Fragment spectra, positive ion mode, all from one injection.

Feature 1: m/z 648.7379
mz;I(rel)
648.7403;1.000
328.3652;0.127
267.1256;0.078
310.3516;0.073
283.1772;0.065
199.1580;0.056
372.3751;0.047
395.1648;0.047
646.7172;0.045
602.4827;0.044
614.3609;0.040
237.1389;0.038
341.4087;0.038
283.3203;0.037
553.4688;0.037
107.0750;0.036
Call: Tentative composition C45H94N+. A better scan would help confirm this. RT = 10.1 min

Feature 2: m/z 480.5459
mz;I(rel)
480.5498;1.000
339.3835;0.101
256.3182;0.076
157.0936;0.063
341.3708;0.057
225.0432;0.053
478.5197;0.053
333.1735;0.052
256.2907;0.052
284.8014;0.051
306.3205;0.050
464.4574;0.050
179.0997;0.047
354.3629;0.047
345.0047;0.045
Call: Tentative composition C33H70N+. A better scan would help confirm this. RT = 10.5 min

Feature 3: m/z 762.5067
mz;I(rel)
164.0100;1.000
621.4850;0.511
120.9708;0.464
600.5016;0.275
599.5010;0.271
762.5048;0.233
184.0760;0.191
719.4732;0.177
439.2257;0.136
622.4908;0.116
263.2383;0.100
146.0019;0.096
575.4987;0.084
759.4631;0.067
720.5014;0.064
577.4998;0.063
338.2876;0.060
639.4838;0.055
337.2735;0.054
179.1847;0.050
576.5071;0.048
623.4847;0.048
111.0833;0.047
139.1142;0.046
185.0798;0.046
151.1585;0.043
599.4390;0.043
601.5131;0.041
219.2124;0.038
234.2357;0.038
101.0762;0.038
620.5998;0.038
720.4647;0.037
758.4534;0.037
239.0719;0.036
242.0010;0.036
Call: Tentative composition C41H74NNaO8P+. RT = 12.1 min.
Assigned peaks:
  762.5048: C41H74NNaO8P+ (precursor)
  621.4850: C39H66NaO4+ (C2H8NO4P lost)
  338.2876: C24H36N+
  263.2383: C18H31O+
  184.0760: C12H10NO+
  164.0100: C2H8NNaO4P+
  146.0019: C4H5NO3P+

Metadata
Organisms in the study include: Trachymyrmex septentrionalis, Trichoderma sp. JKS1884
Instrument: maXis
Run details: time: day 2; treatment: PBS control; material: ants; extract: dichloromethane:methanol 2:1
Study: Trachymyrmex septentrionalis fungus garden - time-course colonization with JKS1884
